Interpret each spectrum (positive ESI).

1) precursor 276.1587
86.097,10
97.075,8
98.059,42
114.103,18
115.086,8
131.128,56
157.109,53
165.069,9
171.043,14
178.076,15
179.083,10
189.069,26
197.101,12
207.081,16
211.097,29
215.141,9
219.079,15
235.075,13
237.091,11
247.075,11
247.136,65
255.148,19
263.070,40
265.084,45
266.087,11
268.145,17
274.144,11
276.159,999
By mass alone: 131.128 C5H15N4+, 115.086 C5H11N2O+, 86.097 C5H12N+. No confident formula. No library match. RT = 146 s

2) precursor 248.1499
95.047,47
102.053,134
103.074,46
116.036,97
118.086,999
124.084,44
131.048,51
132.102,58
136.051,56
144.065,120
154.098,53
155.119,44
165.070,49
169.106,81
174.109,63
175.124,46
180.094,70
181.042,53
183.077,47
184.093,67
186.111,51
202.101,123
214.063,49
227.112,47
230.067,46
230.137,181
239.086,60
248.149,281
Tentatively CCOC(=O)CCNC(=O)C(O)C(C)(C)CO (C11H21NO5, [M+H]+). Likely class: Carboxylic acids and derivatives. This scan alone may not settle the call. (p = 0.68). RT = 146 s.
Assigned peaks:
- 103.074 C5H11O2+
- 118.086 C5H12NO2+
- 132.102 C6H14NO2+
- 144.065 C6H10NO3+
- 230.137 C11H20NO4+ (loss of H2O)
- 248.149 C11H22NO5+ (precursor)
Possible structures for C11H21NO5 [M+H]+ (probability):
- CCOC(=O)CCNC(=O)C(O)C(C)(C)CO (0.68)
- something else (0.32)

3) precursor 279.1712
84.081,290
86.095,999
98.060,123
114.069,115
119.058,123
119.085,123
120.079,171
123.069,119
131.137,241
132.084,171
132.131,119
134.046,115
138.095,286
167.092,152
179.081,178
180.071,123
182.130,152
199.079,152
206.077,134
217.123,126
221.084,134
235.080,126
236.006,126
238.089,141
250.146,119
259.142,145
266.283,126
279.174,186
Ion formula C15H23N2O3+; adduct and structure open. This scan alone may not settle the call. Some main peaks are unassigned, so the spectrum may be mixed. RT = 146 s

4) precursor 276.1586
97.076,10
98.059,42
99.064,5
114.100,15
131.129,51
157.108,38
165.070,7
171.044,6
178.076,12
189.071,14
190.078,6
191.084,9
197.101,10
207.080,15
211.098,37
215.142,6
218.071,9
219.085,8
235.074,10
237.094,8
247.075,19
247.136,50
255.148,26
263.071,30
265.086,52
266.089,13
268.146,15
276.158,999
By mass alone: 157.108 C6H13N4O+, 131.129 C5H15N4+, 97.076 C5H9N2+. No confident formula. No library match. RT = 147 s

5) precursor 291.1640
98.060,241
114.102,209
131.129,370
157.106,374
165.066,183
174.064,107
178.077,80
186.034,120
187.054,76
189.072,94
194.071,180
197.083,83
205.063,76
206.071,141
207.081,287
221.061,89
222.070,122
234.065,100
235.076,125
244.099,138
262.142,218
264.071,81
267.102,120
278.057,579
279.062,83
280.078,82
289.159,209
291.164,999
By mass alone: 131.129 C5H15N4+, 114.102 C5H12N3+. No confident formula. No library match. RT = 147 s

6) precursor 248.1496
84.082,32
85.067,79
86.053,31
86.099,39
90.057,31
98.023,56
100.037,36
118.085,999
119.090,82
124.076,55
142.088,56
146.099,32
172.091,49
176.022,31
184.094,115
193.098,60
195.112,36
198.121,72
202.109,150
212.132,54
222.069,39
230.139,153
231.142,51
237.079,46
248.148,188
Likely formula C11H21NO5 ([M+H]+, ion C11H22NO5+). Likely class: Carboxylic acids and derivatives. (p = 0.88). RT = 147 s.
Assigned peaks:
- 98.023 C4H4NO2+
- 118.085 C5H12NO2+
- 124.076 C7H10NO+
- 230.139 C11H20NO4+ (loss of H2O)
- 248.148 C11H22NO5+ (precursor)

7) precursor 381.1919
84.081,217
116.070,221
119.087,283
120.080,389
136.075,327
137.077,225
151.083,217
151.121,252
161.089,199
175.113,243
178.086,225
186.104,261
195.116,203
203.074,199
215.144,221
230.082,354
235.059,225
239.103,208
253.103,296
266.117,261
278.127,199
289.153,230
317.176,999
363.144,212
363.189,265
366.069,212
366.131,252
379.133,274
By mass alone: 120.080 C8H10N+, 116.070 C5H10NO2+. No confident formula. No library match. RT = 147 s

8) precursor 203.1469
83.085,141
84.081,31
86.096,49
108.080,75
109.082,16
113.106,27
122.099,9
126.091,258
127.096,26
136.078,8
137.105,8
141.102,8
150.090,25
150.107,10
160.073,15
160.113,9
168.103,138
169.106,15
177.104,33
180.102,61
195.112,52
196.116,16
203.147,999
By mass alone: 83.085 C6H11+. No confident formula. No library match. RT = 147 s

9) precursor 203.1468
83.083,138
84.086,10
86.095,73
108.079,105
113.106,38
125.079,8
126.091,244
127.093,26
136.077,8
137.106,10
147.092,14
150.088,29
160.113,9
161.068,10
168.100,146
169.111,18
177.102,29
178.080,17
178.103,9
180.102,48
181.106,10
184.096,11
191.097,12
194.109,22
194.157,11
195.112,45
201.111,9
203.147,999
No confident formula. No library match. RT = 148 s

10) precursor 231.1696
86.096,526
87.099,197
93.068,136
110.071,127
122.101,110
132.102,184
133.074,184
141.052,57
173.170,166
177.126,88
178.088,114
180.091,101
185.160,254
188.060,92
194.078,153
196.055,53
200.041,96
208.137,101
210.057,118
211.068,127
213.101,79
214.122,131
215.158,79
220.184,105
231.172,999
By mass alone: 86.096 C5H12N+. No confident formula. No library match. RT = 148 s

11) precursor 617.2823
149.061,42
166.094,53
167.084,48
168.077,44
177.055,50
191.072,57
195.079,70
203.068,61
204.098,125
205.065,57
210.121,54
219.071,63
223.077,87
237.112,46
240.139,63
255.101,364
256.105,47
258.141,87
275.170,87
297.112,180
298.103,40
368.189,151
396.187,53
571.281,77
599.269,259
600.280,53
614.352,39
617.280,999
Neutral losses: H2O to 599.269. No confident formula. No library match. RT = 150 s

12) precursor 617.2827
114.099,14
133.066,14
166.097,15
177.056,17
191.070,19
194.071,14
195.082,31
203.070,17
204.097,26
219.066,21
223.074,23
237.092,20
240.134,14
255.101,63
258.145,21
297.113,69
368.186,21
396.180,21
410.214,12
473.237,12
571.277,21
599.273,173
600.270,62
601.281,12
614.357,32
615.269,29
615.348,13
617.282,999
Neutral losses: CH2O2 to 571.277. By mass alone: 166.097 C8H12N3O+. No confident formula. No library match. RT = 150 s

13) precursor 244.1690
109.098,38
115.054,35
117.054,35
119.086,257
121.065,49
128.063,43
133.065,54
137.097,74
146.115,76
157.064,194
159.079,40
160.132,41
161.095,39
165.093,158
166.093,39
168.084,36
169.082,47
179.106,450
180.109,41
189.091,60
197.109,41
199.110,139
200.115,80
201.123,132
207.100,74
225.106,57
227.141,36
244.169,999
Ion formula C16H22NO+; adduct and structure open. RT = 150 s

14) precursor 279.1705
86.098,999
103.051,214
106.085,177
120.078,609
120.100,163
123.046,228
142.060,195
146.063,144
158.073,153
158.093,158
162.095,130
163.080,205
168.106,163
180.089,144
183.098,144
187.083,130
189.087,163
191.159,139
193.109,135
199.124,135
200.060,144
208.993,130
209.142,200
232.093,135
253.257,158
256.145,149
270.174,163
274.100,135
Likely formula C15H22N2O3 ([M+H]+, ion C15H23N2O3+). Some main peaks are unassigned, so the spectrum may be mixed. RT = 150 s

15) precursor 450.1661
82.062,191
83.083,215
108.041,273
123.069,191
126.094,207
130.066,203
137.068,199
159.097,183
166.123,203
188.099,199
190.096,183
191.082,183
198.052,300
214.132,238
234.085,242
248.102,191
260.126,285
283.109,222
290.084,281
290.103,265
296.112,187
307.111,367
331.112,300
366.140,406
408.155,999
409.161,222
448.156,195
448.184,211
Neutral losses: C2H2O to 408.155. By mass alone: 166.123 C10H16NO+. No confident formula. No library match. RT = 150 s

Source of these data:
Species: Homo sapiens
Acquired on: maXis
Run details: extract: methanol-water (1:1); material: feces; clinical group: liver cirrhosis; method: reverse phase C18, ESI positive, maXis II
Data set: twin study
